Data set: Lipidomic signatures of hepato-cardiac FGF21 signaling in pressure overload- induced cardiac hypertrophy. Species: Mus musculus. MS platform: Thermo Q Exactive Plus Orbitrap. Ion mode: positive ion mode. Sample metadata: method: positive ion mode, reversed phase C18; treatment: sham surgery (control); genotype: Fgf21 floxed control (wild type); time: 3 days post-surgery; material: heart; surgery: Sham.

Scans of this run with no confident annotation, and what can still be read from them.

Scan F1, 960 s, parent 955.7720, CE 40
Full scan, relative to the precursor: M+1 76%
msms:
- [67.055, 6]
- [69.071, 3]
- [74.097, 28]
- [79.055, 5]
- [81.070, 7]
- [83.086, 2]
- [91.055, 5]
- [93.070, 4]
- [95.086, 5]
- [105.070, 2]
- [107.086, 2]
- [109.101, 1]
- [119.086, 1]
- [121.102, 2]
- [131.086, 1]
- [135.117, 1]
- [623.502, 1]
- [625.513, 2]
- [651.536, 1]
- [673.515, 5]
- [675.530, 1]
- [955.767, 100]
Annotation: Low-mass fragments fit 95.086 C7H11+, 93.070 C7H9+, 91.055 C7H7+, 81.070 C6H9+, 79.055 C6H7+, 74.097 C4H12N+, 69.071 C5H9+, 67.055 C5H7+.

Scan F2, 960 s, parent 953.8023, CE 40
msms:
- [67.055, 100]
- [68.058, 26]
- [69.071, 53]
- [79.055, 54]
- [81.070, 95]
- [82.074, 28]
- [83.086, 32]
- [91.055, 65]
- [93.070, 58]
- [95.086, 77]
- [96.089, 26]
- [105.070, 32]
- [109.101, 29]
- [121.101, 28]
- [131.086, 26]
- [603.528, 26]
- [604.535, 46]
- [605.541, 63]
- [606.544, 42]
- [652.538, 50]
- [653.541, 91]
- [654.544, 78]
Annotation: Low-mass fragments fit 105.070 C8H9+, 95.086 C7H11+, 93.070 C7H9+, 91.055 C7H7+, 81.070 C6H9+, 79.055 C6H7+, 69.071 C5H9+, 67.055 C5H7+. The spectrum may be mixed.

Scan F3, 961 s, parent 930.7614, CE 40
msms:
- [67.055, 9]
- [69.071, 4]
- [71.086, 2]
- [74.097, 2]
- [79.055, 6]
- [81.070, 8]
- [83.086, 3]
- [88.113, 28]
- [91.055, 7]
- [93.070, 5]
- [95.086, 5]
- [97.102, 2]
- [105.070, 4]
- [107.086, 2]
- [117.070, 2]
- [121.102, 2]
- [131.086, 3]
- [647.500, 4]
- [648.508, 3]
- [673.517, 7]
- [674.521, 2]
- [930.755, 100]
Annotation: Best ion formula, uncertain: C59H102NaO6+. The selected precursor is its M+1 isotope peak. Confidence 0.76. The spectrum may be mixed.

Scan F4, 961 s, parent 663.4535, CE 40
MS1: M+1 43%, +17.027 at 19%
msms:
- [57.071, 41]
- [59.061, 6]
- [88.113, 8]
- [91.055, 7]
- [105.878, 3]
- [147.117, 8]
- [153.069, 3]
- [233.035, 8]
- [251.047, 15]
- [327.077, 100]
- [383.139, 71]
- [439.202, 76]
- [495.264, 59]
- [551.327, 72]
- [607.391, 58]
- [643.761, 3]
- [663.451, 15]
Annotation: Best ion formula, uncertain: C42H64O4P+. This spectrum alone may not be enough to confirm it.

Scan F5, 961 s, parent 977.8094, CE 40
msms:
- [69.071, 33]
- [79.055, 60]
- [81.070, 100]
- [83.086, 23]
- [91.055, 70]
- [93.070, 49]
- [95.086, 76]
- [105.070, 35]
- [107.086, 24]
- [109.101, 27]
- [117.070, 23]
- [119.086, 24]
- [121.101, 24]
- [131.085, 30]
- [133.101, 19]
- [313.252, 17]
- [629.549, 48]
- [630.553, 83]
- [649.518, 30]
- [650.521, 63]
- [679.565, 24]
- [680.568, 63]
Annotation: Low-mass fragments fit 131.085 C10H11+, 105.070 C8H9+, 95.086 C7H11+, 93.070 C7H9+, 91.055 C7H7+, 81.070 C6H9+, 79.055 C6H7+, 69.071 C5H9+. The spectrum may be mixed.

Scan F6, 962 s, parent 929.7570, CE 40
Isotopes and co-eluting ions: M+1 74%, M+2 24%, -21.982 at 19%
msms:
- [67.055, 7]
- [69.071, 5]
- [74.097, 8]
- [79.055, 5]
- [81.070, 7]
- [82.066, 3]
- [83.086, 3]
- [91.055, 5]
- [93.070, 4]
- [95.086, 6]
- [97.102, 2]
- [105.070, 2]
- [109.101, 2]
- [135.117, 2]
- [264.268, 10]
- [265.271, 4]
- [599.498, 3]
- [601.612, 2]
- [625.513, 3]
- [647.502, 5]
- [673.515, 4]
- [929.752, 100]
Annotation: Low-mass fragments fit 95.086 C7H11+, 93.070 C7H9+, 91.055 C7H7+, 81.070 C6H9+, 79.055 C6H7+, 74.097 C4H12N+, 69.071 C5H9+, 67.055 C5H7+.

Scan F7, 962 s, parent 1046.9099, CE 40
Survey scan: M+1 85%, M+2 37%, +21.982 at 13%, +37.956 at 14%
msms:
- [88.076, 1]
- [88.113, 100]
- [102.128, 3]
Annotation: Best ion formula, uncertain: C68H120NO6+. Class: Glycerolipids. Confidence 0.79.

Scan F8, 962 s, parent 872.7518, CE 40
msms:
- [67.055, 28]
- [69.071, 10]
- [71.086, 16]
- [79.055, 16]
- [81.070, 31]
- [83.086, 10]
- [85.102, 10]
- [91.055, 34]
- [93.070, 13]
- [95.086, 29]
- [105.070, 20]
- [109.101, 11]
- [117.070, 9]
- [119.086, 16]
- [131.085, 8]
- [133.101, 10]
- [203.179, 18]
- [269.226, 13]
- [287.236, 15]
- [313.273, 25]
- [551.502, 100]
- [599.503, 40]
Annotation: Low-mass fragments fit 119.086 C9H11+, 105.070 C8H9+, 95.086 C7H11+, 91.055 C7H7+, 81.070 C6H9+, 79.055 C6H7+, 71.086 C5H11+, 67.055 C5H7+. The spectrum may be mixed.

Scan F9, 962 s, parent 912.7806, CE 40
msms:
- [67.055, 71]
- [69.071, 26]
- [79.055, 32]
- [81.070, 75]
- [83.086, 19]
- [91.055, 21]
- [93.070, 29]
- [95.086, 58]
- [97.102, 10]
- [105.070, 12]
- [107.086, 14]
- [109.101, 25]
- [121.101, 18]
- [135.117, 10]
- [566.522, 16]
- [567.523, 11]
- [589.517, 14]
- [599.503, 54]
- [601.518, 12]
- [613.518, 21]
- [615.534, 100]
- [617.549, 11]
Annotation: Best ion formula, uncertain: C58H104NO6+. The spectrum may be mixed.

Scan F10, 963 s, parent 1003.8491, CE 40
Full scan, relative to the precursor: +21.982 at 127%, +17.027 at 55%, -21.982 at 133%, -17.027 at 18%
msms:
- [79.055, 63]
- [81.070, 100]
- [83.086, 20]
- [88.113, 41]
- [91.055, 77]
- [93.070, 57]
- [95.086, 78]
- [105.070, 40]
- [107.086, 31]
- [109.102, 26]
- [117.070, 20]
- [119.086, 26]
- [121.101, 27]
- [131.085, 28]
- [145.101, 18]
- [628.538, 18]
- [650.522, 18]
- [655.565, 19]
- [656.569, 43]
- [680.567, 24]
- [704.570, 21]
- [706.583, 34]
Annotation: Ion formula C65H112NO6+; adduct and structure open. Class: Glycerolipids. The selected precursor is its M+1 isotope peak. Confidence 0.93.

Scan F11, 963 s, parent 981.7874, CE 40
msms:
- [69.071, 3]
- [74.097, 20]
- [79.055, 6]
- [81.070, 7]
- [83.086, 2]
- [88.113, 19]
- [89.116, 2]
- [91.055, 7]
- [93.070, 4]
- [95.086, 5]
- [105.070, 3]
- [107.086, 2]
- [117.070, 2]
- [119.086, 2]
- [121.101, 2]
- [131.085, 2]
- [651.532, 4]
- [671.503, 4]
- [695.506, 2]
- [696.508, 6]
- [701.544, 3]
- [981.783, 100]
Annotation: Low-mass fragments fit 105.070 C8H9+, 95.086 C7H11+, 93.070 C7H9+, 91.055 C7H7+, 88.113 C5H14N+, 81.070 C6H9+, 79.055 C6H7+, 74.097 C4H12N+. The spectrum may be mixed.

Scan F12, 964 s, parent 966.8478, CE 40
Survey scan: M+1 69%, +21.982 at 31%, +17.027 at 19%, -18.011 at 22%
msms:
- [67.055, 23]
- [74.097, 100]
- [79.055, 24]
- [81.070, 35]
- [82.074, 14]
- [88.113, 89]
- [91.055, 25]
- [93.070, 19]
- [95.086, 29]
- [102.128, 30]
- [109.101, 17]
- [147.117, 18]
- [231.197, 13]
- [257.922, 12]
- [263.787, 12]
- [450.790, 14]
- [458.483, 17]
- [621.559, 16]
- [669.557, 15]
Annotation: Fragments: 95.086 C7H11+, 91.055 C7H7+, 81.070 C6H9+, 79.055 C6H7+. Best ion formula, uncertain: C62H112NO6+. Confidence 0.89.

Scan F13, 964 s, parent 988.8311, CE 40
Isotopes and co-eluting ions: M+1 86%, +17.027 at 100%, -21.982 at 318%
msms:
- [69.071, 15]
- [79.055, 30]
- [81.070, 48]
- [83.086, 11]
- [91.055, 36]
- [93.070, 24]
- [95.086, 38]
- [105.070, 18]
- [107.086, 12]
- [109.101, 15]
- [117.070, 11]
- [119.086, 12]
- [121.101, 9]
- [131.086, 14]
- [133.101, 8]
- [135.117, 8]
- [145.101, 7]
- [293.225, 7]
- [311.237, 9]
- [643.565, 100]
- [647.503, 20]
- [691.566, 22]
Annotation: Main product ions: 643.565 C42H75O4+, 81.070 C6H9+. Best ion formula, uncertain: C64H110NO6+.

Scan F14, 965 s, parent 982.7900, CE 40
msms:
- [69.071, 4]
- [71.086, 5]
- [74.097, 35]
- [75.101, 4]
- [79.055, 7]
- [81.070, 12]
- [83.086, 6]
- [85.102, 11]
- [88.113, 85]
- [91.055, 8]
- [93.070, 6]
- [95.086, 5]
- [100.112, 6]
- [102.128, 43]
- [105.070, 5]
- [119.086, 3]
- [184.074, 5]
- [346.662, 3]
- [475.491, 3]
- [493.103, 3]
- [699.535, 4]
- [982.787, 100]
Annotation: Low-mass fragments fit 102.128 C6H16N+, 100.112 C6H14N+, 91.055 C7H7+, 88.113 C5H14N+, 85.102 C6H13+, 81.070 C6H9+, 79.055 C6H7+, 74.097 C4H12N+. The spectrum may be mixed.

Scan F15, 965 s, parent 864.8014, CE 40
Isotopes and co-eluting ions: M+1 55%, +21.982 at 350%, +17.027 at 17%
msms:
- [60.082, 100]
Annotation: Best ion formula, uncertain: C54H106NO6+. A better scan would help confirm this. Confidence 0.76.

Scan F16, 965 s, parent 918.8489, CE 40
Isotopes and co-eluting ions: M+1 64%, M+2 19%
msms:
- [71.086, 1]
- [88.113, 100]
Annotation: Best ion formula, uncertain: C58H112NO6+. Confidence 0.82.

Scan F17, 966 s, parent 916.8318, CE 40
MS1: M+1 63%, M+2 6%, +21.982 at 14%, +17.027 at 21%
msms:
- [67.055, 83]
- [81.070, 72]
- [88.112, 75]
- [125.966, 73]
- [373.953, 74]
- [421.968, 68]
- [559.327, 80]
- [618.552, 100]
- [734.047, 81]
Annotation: Best ion formula, uncertain: C58H110NO6+. Much of the strong signal is not assigned to this ion.

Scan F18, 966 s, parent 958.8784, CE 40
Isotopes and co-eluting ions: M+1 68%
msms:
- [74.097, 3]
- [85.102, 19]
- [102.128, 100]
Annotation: Best ion formula, uncertain: C61H116NO6+. Class: Glycerolipids. Confidence 0.88.

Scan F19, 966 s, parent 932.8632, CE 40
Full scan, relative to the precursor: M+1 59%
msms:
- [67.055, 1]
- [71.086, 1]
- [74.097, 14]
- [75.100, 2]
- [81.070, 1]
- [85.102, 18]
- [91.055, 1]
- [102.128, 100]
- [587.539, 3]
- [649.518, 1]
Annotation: Best ion formula, uncertain: C59H114NO6+. Confidence 0.80.

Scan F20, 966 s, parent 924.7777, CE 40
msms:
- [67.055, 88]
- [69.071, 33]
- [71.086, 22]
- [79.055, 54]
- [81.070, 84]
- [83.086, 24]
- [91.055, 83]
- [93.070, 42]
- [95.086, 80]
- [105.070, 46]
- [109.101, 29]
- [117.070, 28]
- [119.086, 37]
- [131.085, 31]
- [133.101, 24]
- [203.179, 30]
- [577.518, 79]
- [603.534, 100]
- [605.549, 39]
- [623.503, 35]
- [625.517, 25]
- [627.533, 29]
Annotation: Low-mass fragments fit 119.086 C9H11+, 105.070 C8H9+, 95.086 C7H11+, 93.070 C7H9+, 91.055 C7H7+, 81.070 C6H9+, 79.055 C6H7+, 67.055 C5H7+. The spectrum may be mixed.

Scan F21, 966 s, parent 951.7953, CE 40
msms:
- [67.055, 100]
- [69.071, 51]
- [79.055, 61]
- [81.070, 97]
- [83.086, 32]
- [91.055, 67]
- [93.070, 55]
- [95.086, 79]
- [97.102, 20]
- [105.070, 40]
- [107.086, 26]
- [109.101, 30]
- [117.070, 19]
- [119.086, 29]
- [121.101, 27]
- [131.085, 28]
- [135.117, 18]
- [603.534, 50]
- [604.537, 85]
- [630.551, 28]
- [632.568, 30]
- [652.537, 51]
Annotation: Low-mass fragments fit 105.070 C8H9+, 95.086 C7H11+, 93.070 C7H9+, 91.055 C7H7+, 81.070 C6H9+, 79.055 C6H7+, 69.071 C5H9+, 67.055 C5H7+. The spectrum may be mixed.

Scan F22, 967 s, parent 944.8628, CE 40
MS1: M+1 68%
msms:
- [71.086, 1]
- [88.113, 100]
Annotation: Best ion formula, uncertain: C60H114NO6+. Confidence 0.87.
